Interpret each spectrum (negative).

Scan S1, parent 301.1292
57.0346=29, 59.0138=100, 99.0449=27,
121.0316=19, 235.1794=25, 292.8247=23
Tentative composition C14H21O7-. This scan alone may not settle the call. The spectrum may be mixed. It comes off at 13.8 min. CE 30.
Assigned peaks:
99.0449 C5H7O2-
59.0138 C2H3O2-
57.0346 C3H5O-

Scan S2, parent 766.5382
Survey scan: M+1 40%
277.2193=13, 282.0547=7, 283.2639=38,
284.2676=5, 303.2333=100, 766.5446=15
Probably PE 38:4, C43H78NO8P, as [M-H]-. It comes off at 13.8 min. CE 30.
Assigned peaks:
766.5446 C43H77NO8P- precursor
303.2333 C20H31O2-
283.2639 C18H35O2-

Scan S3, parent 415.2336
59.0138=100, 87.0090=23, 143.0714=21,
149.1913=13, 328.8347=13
Tentative composition C21H35O8-. The spectrum may be mixed. It comes off at 13.8 min. CE 30.
Assigned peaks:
143.0714 C7H11O3-
87.0090 C3H3O3-
59.0138 C2H3O2-

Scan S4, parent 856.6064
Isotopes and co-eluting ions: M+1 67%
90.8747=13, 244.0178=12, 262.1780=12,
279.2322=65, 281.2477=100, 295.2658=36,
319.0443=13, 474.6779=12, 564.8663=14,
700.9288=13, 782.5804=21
Tentative composition C47H87NO10P-. It comes off at 13.8 min. CE 30.
Assigned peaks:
281.2477 C18H33O2-
279.2322 C18H31O2-
244.0178 C12H7NO3P-

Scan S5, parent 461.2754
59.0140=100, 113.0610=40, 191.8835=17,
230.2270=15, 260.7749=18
Tentative formulas, best first: C23H41O9- 0.79. Assuming C23H41O9-: assigned ions: 113.0610 C6H9O2-, 59.0140 C2H3O2-. The spectrum may be mixed. It comes off at 13.8 min. CE 30.

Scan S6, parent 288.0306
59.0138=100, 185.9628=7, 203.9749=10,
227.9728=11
Tentative formulas, best first: C11H12Cl2N3O2- 0.16. The spectrum may be mixed. It comes off at 13.8 min. CE 30.

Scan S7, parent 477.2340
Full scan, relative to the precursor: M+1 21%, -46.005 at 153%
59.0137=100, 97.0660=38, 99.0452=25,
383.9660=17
Tentative composition C22H37O11-. It comes off at 13.8 min. CE 30.
Assigned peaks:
99.0452 C5H7O2-
97.0660 C6H9O-
59.0137 C2H3O2-

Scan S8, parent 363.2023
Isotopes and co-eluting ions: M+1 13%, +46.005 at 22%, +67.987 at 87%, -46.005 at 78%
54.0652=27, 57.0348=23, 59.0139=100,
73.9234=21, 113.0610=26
Tentative composition C17H31O8-. It comes off at 13.8 min. CE 30.
Assigned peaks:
113.0610 C6H9O2-
59.0139 C2H3O2-
57.0348 C3H5O-

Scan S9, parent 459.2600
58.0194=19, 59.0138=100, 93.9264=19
Tentative composition C23H39O9-. This scan alone may not settle the call. The spectrum may be mixed. It comes off at 13.8 min. CE 30.
Assigned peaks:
59.0138 C2H3O2-

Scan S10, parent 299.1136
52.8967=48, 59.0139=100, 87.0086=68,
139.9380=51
Tentative composition C14H19O7-. The spectrum may be mixed. It comes off at 13.8 min. CE 30.
Assigned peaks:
87.0086 C3H3O3-
59.0139 C2H3O2-

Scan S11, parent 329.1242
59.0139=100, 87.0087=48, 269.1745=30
Tentative composition C15H21O8-. The spectrum may be mixed. It comes off at 13.8 min. CE 30.
Assigned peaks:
87.0087 C3H3O3-
59.0139 C2H3O2-

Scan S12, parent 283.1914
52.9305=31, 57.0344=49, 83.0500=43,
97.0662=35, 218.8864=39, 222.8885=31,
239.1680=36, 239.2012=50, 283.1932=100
Tentative composition C16H27O4-. The spectrum may be mixed. It comes off at 13.8 min. CE 30.
Structure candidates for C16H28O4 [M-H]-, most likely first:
10-Hexyl-11,12-dioxatricyclo[7.2.1.01,6]dodecane-2,3-diol, CCCCCCC1OC23OC1CCC2CCC(O)C3O, p=16%
2,7-dibutyloct-4-enedioic acid, CCCCC(CC=CCC(CCCC)C(=O)O)C(=O)O, p=5%
1-(3-carboxypropyl)cycloundecane-1-carboxylic acid, O=C(O)CCCC1(C(=O)O)CCCCCCCCCC1, p=4%
not listed, p=75%
Assigned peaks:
283.1932 C16H27O4- precursor
239.2012 C15H27O2-
97.0662 C6H9O-
83.0500 C5H7O-
57.0344 C3H5O-

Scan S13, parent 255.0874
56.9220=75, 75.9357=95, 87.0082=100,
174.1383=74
Tentative composition C12H15O6-. The spectrum may be mixed. It comes off at 13.8 min. CE 30.

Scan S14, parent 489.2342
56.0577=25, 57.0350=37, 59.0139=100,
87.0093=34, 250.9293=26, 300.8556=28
Tentative composition C23H37O11-. This scan alone may not settle the call. The spectrum may be mixed. It comes off at 13.8 min. CE 30.
Assigned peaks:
87.0093 C3H3O3-
59.0139 C2H3O2-
57.0350 C3H5O-

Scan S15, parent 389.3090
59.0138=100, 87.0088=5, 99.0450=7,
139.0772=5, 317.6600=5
Tentative formulas, best first: C22H45O3S- 0.36. The spectrum may be mixed. It comes off at 13.8 min. CE 30.

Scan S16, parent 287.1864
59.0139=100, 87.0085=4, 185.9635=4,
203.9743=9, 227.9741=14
Tentative composition C15H27O5-. This ion alone may not settle the call. The spectrum may be mixed. It comes off at 13.8 min. CE 30.
Assigned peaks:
87.0085 C3H3O3-
59.0139 C2H3O2-

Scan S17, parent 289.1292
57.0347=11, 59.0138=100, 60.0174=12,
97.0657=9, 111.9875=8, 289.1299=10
Ion formula C13H21O7-; adduct and structure open. This scan alone may not settle the call. The spectrum may be mixed. It comes off at 13.8 min. CE 30.
Assigned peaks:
289.1299 C13H21O7- precursor
97.0657 C6H9O-
59.0138 C2H3O2-
57.0347 C3H5O-

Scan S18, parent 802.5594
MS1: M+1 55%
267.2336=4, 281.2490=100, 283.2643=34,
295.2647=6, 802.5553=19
Tentative composition C43H81NO10P-. Likely class: Glycerophospholipids. It comes off at 13.8 min. CE 30.
Structure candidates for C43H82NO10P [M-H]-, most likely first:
CCCCCCCCC=CCCCCCCCC(=O)OC(COC(=O)CCCCCCCCCCCCCCCCC)COP(=O)(O)OCCNCC(=O)O, p=7%
CCCCCCCCC=CCCCCCCCC(=O)OCC(COP(=O)(O)OCC(N)(CO)CO)OC(=O)CCCCCCCC=CCCCCCCCC, p=5%
not listed, p=88%
Assigned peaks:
802.5553 C43H81NO10P- precursor
295.2647 C19H35O2-
283.2643 C18H35O2-
281.2490 C18H33O2-
267.2336 C17H31O2-

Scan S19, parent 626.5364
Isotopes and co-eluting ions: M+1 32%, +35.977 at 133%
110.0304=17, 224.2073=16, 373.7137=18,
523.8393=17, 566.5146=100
Probably Cer 35:1;O3, C35H69NO4, as [M+CH3COO]-. It comes off at 13.8 min. CE 30.
Assigned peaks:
566.5146 C35H68NO4-

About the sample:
Organism or sample type: Caenorhabditis elegans
Mass spectrometer: Thermo Orbitrap ID-X Tribrid
Sample metadata: time: day 1 adult; medium: NGM plates with OP50, 51 mM NaCl; material: whole worms (day 1 adults); method: negative mode lipidomics, C18; genotype: wild type; chromatography: Reversed phase; Thermo Accucore Vanquish C18+ UHPLC (100 x 2.1mm, 1.5um)
Data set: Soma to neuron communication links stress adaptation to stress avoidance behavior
